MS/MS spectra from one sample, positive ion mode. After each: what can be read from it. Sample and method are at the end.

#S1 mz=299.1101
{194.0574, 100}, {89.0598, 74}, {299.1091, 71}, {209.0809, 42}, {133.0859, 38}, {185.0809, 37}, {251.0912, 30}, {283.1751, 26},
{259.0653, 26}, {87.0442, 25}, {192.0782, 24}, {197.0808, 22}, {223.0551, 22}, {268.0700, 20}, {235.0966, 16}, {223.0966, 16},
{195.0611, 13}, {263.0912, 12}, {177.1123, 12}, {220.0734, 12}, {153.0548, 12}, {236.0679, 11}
C12H20NaO7+; most likely C12H20O7 as [M+Na]+. No structure assigned. Another ion of the same compound would help confirm this. Retention time: 1.7 min.
Assigned peaks: m/z 299.1091 C12H20NaO7+ (precursor); m/z 223.0966 C12H15O4+ (H5NaO3 lost); m/z 209.0809 C11H13O4+ (CH7NaO3 lost); m/z 197.0808 C10H13O4+; m/z 194.0574 C10H10O4+•; m/z 192.0782 C11H12O3+•; m/z 185.0809 C9H13O4+; m/z 177.1123 C8H17O4+; m/z 153.0548 C8H9O3+; m/z 133.0859 C6H13O3+; m/z 89.0598 C4H9O2+; m/z 87.0442 C4H7O2+

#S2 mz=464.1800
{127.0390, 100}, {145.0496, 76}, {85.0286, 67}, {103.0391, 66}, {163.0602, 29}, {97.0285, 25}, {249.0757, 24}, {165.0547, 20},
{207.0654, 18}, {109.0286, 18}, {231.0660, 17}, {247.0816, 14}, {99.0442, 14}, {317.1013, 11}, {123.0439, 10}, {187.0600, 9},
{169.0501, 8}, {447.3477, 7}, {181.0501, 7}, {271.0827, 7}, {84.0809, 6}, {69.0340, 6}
[M+NH4]+ of C19H26O12; a weak lead is COc1cc(OC2OC(COC(=O)CC(C)(O)CC(=O)O)C(O)C(O)C2O)ccc1O or something close to it. Retention time: 1.7 min.
Assigned peaks: m/z 317.1013 C17H17O6+; m/z 271.0827 C12H15O7+; m/z 249.0757 C13H13O5+; m/z 247.0816 C10H15O7+; m/z 231.0660 C13H11O4+; m/z 207.0654 C11H11O4+; m/z 187.0600 C8H11O5+; m/z 181.0501 C9H9O4+; m/z 169.0501 C8H9O4+; m/z 165.0547 C9H9O3+; m/z 163.0602 C6H11O5+; m/z 145.0496 C6H9O4+; m/z 127.0390 C6H7O3+; m/z 123.0439 C7H7O2+; m/z 109.0286 C6H5O2+; m/z 103.0391 C4H7O3+; m/z 99.0442 C5H7O2+; m/z 97.0285 C5H5O2+; m/z 85.0286 C4H5O2+; m/z 69.0340 C4H5O+
Structure candidates for C19H26O12 [M+NH4]+, most likely first: COc1cc(OC2OC(COC(=O)CC(C)(O)CC(=O)O)C(O)C(O)C2O)ccc1O: 0.28; none of these: 0.72

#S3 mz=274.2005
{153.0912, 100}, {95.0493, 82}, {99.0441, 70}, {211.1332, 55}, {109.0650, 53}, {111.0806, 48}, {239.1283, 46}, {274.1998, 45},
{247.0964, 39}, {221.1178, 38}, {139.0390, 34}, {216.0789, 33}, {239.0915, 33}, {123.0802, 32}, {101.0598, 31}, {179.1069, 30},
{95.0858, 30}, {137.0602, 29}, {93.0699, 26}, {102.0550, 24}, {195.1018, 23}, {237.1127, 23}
Ion formula probably C14H28NO4+. A better scan would help confirm this. Retention time: 1.7 min.
Assigned peaks: m/z 274.1998 C14H28NO4+ (precursor); m/z 211.1332 C12H19O3+ (C2H9NO lost); m/z 179.1069 C11H15O2+ (C3H13NO2 lost); m/z 139.0390 C7H7O3+; m/z 137.0602 C8H9O2+; m/z 123.0802 C8H11O+; m/z 111.0806 C7H11O+; m/z 109.0650 C7H9O+; m/z 101.0598 C5H9O2+; m/z 99.0441 C5H7O2+; m/z 95.0858 C7H11+; m/z 95.0493 C6H7O+; m/z 93.0699 C7H9+

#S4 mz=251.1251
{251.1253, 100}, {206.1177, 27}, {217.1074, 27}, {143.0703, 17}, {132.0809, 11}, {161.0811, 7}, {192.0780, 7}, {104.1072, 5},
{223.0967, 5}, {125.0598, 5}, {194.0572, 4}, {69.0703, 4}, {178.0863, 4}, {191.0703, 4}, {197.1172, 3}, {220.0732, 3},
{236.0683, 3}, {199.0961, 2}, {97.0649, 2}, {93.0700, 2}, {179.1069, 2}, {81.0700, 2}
Ion formula probably C12H20NaO4+. A better scan would help confirm this. Retention time: 1.7 min.

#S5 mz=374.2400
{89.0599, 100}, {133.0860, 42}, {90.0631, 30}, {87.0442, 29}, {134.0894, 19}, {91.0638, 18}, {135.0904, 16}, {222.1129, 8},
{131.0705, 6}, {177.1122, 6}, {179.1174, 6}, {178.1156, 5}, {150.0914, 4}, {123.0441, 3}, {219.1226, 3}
Small ions: 89.0599 C4H9O2+, 87.0442 C4H7O2+. Retention time: 1.8 min.

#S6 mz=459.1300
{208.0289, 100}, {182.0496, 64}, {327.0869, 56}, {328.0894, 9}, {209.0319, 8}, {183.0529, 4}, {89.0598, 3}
[M+H]+ of C16H22N6O8S, probably CSc1nc(NC(=O)NC(C(=O)O)C(C)O)c2ncn(C3OC(CO)C(O)C3O)c2n1. Class: Purine nucleosides. Retention time: 1.8 min.
Assigned peaks: m/z 327.0869 C11H15N6O4S+ from *n1cnc2c(NC(=O)NC(C(=O)O)C(C)O)nc(SC)nc21; m/z 182.0496 C6H8N5S+
Structure candidates for C16H22N6O8S [M+H]+, most likely first: CSc1nc(NC(=O)NC(C(=O)O)C(C)O)c2ncn(C3OC(CO)C(O)C3O)c2n1: 0.74; none of these: 0.26

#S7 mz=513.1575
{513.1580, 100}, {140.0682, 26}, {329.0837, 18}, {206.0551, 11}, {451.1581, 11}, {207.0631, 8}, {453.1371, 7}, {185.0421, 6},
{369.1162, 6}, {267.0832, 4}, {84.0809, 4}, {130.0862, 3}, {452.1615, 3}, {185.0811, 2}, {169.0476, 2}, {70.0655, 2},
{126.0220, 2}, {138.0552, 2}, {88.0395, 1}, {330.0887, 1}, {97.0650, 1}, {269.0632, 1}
Neutral losses: C2H4O2 to 453.1371. Small ions: 84.0809 C5H10N+, 70.0655 C4H8N+. Retention time: 1.7 min.

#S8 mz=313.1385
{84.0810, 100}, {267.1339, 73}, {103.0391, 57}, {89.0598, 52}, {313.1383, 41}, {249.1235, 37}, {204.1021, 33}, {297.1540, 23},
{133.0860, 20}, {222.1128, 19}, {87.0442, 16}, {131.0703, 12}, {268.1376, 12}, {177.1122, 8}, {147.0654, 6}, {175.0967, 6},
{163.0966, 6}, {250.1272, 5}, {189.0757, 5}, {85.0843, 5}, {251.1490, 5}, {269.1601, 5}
Ion formula probably C14H21N2O6+. Retention time: 1.6 min.
Assigned peaks: m/z 313.1383 C14H21N2O6+ (precursor); m/z 267.1339 C13H19N2O4+ (CH2O2 lost); m/z 249.1235 C13H17N2O3+ (CH2O2 + H2O lost); m/z 222.1128 C12H16NO3+ (C2H5NO3 lost); m/z 204.1021 C12H14NO2+; m/z 189.0757 C8H13O5+; m/z 177.1122 C8H17O4+; m/z 175.0967 C8H15O4+; m/z 163.0966 C7H15O4+; m/z 147.0654 C6H11O4+; m/z 133.0860 C6H13O3+; m/z 131.0703 C6H11O3+; m/z 103.0391 C4H7O3+; m/z 89.0598 C4H9O2+; m/z 87.0442 C4H7O2+; m/z 84.0810 C5H10N+

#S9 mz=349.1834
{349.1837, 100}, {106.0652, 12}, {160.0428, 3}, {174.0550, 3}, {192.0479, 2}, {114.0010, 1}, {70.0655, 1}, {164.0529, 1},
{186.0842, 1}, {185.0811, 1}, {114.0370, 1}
Ion formula C14H30NaO8+; adduct and structure open. Another ion of the same compound would help confirm this. Retention time: 1.7 min.

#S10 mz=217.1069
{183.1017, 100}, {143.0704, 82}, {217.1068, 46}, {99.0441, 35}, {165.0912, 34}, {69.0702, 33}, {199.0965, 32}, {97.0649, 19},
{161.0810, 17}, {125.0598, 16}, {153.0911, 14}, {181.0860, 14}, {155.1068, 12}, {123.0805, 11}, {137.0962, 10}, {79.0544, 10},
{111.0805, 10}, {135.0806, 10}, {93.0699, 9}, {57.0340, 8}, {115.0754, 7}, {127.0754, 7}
Ion formula C10H17O5+; adduct and structure open. Retention time: 1.7 min.
Assigned peaks: m/z 217.1068 C10H17O5+ (precursor); m/z 199.0965 C10H15O4+ (H2O lost); m/z 181.0860 C10H13O3+ (2 H2O lost); m/z 161.0810 C7H13O4+ (C3H4O lost); m/z 155.1068 C9H15O2+ (CH2O3 lost); m/z 153.0911 C9H13O2+ (CH2O2 + H2O lost); m/z 143.0704 C7H11O3+ (C3H6O2 lost); m/z 137.0962 C9H13O+ (CH4O4 lost); m/z 135.0806 C9H11O+ (CH6O4 lost); m/z 127.0754 C7H11O2+ (C3H6O3 lost); m/z 125.0598 C7H9O2+ (C3H8O3 lost); m/z 123.0805 C8H11O+ (C2H6O4 lost); m/z 115.0754 C6H11O2+; m/z 111.0805 C7H11O+; m/z 99.0441 C5H7O2+; m/z 97.0649 C6H9O+; m/z 93.0699 C7H9+; m/z 79.0544 C6H7+; m/z 69.0702 C5H9+; m/z 57.0340 C3H5O+

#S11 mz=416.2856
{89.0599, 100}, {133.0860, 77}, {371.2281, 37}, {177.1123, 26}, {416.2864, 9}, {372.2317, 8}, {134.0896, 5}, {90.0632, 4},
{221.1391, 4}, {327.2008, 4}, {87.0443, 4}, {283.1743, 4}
C18H42NO9+; most likely C18H38O9 as [M+NH4]+. No structure assigned. Class: Organooxygen compounds. Retention time: 1.8 min.
Assigned peaks: m/z 416.2864 C18H42NO9+ (precursor); m/z 371.2281 C16H35O9+ (C2H7N lost); m/z 177.1123 C8H17O4+; m/z 133.0860 C6H13O3+; m/z 89.0599 C4H9O2+
Structure candidates for C18H38O9 [M+NH4]+, most likely first: 3,6,9,12,15,18,21,24-octaoxahexacosan-1-ol, CCOCCOCCOCCOCCOCCOCCOCCOCCO: 0.41; none of these: 0.59

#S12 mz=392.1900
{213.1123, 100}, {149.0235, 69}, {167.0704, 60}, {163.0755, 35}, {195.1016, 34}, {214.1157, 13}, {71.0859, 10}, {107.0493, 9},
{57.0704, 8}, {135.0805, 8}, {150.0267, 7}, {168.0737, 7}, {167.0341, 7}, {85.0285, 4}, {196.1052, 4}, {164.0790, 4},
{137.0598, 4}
[M+NH4]+ of C17H26O9; a weak lead is Dihydrosyringin, COc1cc(CCCO)cc(OC)c1OC1OC(CO)C(O)C(O)C1O or something close to it. Class: Organooxygen compounds. Retention time: 1.7 min.
Assigned peaks: m/z 213.1123 C11H17O4+; m/z 195.1016 C11H15O3+; m/z 167.0704 C9H11O3+; m/z 167.0341 C8H7O4+; m/z 163.0755 C10H11O2+; m/z 149.0235 C8H5O3+; m/z 135.0805 C9H11O+; m/z 107.0493 C7H7O+; m/z 85.0285 C4H5O2+; m/z 71.0859 C5H11+; m/z 57.0704 C4H9+
Structure candidates for C17H26O9 [M+NH4]+, most likely first: Dihydrosyringin, COc1cc(CCCO)cc(OC)c1OC1OC(CO)C(O)C(O)C1O: 0.62; none of these: 0.38

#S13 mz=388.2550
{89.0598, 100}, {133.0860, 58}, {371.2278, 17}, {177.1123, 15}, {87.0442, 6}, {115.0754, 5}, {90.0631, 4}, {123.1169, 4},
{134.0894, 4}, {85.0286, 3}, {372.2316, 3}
Tentatively Octaethylene glycol, OCCOCCOCCOCCOCCOCCOCCOCCO (C16H34O9, [M+NH4]+). Class: Organooxygen compounds. Retention time: 1.8 min.
Assigned peaks: m/z 371.2278 C16H35O9+ (NH3 lost); m/z 177.1123 C8H17O4+; m/z 133.0860 C6H13O3+; m/z 123.1169 C9H15+; m/z 115.0754 C6H11O2+; m/z 89.0598 C4H9O2+; m/z 87.0442 C4H7O2+
Structure candidates for C16H34O9 [M+NH4]+, most likely first: Octaethylene glycol, OCCOCCOCCOCCOCCOCCOCCOCCO: 0.51; none of these: 0.49

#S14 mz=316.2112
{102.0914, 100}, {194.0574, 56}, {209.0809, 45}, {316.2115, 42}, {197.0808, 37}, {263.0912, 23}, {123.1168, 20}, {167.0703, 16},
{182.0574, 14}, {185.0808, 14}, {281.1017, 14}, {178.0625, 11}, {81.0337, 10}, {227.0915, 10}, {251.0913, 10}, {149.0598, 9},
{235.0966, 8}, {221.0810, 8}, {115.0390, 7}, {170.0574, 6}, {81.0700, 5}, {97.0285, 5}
Ion formula C16H30NO5+; adduct and structure open. A better scan would help confirm this. Some main peaks are unassigned, so the spectrum may be mixed. Retention time: 1.7 min.

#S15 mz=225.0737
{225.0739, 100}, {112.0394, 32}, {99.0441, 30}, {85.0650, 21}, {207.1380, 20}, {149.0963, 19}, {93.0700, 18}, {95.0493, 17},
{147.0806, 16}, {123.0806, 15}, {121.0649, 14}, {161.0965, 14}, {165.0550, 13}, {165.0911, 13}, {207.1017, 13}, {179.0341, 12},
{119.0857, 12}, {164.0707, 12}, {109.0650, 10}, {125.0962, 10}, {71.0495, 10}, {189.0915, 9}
Small ions: 93.0700 C7H9+, 71.0495 C4H7O+. Retention time: 1.6 min.

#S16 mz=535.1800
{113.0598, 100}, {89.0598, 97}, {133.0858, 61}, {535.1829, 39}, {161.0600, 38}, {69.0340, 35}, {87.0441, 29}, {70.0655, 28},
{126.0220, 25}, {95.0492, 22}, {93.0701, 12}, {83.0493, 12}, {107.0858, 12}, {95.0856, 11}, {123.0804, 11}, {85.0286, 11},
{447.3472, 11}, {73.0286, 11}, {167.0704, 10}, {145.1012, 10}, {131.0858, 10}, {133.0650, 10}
Candidate ion formulas, none certain: C18H35N2O14S+ (score 0.15, explains 97%). Small ions: 145.1012 C11H13+, 131.0858 C10H11+, 107.0858 C8H11+, 95.0856 C7H11+, 93.0701 C7H9+, 89.0598 C4H9O2+, 87.0441 C4H7O2+, 85.0286 C4H5O2+, 73.0286 C3H5O2+, 70.0655 C4H8N+, 69.0340 C4H5O+. Retention time: 1.8 min.

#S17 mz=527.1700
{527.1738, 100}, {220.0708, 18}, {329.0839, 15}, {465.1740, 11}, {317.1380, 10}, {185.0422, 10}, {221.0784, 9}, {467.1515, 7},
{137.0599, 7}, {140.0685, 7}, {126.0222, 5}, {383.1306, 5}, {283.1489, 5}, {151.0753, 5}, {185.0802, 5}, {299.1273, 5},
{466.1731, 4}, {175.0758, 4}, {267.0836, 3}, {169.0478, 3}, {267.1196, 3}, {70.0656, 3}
Neutral losses: C2H4O2 to 467.1515. Small ions: 70.0656 C4H8N+. Retention time: 1.8 min.

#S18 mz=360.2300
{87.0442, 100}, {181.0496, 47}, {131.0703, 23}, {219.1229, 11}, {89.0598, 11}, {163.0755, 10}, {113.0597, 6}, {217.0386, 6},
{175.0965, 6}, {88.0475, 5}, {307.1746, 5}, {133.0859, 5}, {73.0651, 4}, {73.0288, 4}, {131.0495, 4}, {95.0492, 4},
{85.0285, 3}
Small ions: 89.0598 C4H9O2+, 87.0442 C4H7O2+. Retention time: 1.6 min.

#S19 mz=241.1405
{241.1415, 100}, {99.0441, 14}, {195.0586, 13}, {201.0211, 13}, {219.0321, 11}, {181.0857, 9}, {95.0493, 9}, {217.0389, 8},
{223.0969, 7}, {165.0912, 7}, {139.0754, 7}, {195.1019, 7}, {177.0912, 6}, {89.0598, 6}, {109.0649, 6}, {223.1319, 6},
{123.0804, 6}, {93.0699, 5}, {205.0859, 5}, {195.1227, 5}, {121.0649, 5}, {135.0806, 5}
Small ions: 89.0598 C4H9O2+. Retention time: 1.7 min.

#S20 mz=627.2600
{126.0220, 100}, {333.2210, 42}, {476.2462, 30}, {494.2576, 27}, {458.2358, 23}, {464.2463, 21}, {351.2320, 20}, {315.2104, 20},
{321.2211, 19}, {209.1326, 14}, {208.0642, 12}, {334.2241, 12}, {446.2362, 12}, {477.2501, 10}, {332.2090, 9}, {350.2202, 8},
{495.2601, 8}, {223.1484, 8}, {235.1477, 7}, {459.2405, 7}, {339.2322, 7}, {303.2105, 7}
C26H47N2O11S2+; most likely C26H43NO11S2 as [M+NH4]+. No structure assigned. Retention time: 1.6 min.
Assigned peaks: m/z 494.2576 C22H40NO11+; m/z 476.2462 C23H40O8S+•; m/z 464.2463 C25H38NO5S+; m/z 208.0642 C7H14NO4S+; m/z 126.0220 C2H8NO3S+

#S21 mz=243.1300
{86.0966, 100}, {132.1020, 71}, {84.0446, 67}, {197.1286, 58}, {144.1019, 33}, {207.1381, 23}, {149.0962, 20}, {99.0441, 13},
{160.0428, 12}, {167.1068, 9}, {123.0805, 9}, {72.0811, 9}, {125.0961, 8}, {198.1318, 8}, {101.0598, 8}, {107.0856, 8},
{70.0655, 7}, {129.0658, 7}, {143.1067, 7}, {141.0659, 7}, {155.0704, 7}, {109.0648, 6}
Small ions: 86.0966 C5H12N+, 72.0811 C4H10N+, 70.0655 C4H8N+. Retention time: 1.8 min.

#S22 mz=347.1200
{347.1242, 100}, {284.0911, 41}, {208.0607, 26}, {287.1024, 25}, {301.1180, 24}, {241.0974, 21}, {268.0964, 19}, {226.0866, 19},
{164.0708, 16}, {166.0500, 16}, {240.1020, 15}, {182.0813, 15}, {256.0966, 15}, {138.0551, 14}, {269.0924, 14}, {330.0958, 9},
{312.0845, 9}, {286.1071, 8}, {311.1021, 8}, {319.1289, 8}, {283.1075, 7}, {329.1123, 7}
Neutral losses: H2O + NH3 to 312.0845. Retention time: 1.8 min.

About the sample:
Organism or sample type: Homo sapiens
Mass spectrometer: Q Exactive
Study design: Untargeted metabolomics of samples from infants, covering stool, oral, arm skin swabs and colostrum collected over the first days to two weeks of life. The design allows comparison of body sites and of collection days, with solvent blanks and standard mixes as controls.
Run details: time: day 1; method: C18 reverse phase, positive ESI, Q Exactive; material: feces; extract: ethanol-water (9:1)
